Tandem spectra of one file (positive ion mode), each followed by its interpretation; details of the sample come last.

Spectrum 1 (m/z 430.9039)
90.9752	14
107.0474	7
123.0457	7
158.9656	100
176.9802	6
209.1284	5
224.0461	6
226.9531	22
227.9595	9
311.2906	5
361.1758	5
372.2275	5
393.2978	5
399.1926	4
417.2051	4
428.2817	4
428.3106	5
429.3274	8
Likely inorganic or metal-containing ion. Estimated probability 0.80. RT = 12.4 min

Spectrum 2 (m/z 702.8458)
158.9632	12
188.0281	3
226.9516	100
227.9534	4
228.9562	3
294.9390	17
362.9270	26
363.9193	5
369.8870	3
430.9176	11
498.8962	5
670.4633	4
Reads as salt cluster ion (C7H9N2O21Na9K+). Estimated probability 0.57. RT = 12.4 min

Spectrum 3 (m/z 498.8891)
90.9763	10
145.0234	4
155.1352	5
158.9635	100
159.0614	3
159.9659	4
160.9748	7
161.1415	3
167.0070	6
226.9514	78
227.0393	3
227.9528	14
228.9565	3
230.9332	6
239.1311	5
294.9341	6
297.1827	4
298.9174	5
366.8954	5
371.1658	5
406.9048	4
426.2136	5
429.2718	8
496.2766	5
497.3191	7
Likely inorganic or metal-containing ion. Estimated probability 0.80. RT = 12.4 min

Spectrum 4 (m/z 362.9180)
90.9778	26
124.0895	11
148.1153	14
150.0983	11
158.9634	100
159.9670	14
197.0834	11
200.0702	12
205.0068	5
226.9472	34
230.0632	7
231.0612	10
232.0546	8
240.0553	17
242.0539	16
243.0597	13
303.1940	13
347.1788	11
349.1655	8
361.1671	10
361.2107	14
Likely inorganic or metal-containing ion. This scan alone may not settle the call. Estimated probability 0.73. RT = 12.5 min

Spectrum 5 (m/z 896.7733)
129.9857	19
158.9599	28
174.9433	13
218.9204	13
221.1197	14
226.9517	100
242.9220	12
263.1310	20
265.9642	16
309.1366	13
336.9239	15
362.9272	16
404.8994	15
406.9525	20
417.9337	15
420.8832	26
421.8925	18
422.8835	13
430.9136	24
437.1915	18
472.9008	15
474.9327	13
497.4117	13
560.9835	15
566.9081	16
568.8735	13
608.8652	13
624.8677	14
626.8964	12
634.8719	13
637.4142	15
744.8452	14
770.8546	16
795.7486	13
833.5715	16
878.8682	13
Ion formula probably C57H102NO6+. Much of the strong signal is not assigned to this ion. RT = 12.6 min

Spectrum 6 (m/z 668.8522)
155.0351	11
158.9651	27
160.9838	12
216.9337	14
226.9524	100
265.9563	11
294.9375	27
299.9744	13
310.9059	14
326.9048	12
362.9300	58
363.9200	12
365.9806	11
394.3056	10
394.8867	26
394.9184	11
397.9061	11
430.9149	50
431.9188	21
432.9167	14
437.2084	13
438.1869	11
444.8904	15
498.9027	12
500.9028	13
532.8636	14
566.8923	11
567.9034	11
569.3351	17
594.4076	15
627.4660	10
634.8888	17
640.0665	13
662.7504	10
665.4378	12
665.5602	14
Likely inorganic or metal-containing ion. This scan alone may not settle the call. Estimated probability 0.51. RT = 12.6 min

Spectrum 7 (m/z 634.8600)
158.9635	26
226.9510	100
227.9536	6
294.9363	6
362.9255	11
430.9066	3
Likely inorganic or metal-containing ion. Estimated probability 0.80. RT = 12.7 min

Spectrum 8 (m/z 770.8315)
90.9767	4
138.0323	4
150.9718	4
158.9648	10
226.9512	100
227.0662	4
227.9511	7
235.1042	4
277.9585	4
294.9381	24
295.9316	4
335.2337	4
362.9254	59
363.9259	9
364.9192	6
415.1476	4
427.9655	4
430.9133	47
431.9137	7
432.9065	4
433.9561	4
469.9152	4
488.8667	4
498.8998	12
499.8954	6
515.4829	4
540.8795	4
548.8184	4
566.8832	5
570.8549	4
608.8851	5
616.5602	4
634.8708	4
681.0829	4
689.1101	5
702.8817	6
Reads as salt cluster ion (C8H13O23S2Na10+). Estimated probability 0.84. RT = 12.7 min

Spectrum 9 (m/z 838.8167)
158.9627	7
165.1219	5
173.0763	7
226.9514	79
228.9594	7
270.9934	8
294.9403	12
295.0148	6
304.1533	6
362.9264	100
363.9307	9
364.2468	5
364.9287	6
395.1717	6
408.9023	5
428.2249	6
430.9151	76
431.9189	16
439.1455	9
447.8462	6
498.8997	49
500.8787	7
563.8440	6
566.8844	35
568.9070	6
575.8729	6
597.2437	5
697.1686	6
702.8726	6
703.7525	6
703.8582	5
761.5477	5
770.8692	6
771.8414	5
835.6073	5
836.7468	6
Reads as salt cluster ion (C9H11N2O25Na11K+). Estimated probability 0.62. RT = 12.7 min

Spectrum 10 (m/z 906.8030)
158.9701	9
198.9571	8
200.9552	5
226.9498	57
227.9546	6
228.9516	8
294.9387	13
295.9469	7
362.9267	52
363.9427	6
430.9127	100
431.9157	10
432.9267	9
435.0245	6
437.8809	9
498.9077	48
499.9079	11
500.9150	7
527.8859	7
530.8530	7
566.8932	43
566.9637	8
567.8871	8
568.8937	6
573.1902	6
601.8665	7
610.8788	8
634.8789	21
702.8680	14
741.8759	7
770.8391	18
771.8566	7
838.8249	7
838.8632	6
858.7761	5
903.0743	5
Reads as salt cluster ion (C10H15O27S2Na12+). Estimated probability 0.72. RT = 12.8 min

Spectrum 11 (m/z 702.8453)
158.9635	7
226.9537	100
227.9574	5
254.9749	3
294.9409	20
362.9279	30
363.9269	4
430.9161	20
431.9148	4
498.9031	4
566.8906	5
Reads as salt cluster ion (C7H9N2O21Na9K+). Estimated probability 0.57. RT = 12.9 min

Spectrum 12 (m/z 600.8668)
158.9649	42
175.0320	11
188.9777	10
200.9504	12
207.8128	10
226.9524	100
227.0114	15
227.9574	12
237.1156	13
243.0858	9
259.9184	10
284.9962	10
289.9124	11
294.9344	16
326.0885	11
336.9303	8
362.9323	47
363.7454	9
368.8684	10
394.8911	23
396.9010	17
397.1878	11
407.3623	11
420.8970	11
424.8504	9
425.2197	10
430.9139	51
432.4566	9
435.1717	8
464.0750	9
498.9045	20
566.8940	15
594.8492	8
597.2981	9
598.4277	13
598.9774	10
Likely inorganic or metal-containing ion. This scan alone may not settle the call. Estimated probability 0.78. RT = 13.0 min

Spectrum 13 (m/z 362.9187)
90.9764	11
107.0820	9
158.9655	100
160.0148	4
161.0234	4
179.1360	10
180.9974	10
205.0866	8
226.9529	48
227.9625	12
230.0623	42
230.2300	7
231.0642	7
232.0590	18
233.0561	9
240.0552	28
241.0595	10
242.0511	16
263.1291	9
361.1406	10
Likely inorganic or metal-containing ion. This scan alone may not settle the call. Estimated probability 0.73. RT = 13.1 min

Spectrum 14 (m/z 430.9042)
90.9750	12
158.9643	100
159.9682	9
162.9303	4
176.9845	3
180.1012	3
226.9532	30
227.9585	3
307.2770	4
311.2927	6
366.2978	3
Likely inorganic or metal-containing ion. Estimated probability 0.80. RT = 13.1 min

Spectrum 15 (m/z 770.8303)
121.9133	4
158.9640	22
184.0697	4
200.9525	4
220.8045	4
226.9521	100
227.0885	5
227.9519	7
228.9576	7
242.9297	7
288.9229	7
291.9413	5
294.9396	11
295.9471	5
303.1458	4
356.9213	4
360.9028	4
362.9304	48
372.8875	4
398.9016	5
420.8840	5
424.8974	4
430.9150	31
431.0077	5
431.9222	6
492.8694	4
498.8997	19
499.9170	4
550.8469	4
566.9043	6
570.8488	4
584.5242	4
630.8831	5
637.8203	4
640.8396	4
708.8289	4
Reads as salt cluster ion (C8H13O23S2Na10+). Estimated probability 0.84. RT = 13.2 min

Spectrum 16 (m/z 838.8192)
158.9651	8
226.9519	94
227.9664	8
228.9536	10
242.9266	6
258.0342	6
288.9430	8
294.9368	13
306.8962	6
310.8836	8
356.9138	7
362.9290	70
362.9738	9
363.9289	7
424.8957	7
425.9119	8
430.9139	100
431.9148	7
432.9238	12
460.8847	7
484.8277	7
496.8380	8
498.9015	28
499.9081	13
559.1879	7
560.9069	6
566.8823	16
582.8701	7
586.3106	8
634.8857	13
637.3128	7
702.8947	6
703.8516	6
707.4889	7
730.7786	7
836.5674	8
Reads as salt cluster ion (C9H11N2O25Na11K+). This scan alone may not settle the call. Estimated probability 0.66. RT = 13.2 min

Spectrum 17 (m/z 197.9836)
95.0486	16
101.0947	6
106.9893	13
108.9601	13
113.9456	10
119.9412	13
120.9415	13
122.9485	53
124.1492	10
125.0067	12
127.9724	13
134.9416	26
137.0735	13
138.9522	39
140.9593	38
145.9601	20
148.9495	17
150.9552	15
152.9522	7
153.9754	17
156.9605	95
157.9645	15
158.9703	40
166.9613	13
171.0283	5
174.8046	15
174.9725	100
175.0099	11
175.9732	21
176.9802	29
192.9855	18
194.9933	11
Likely inorganic or metal-containing ion. This scan alone may not settle the call. Estimated probability 0.72. RT = 14.0 min

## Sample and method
Sample origin: Acropora yongei
Mass spectrometer: maXis
Sample: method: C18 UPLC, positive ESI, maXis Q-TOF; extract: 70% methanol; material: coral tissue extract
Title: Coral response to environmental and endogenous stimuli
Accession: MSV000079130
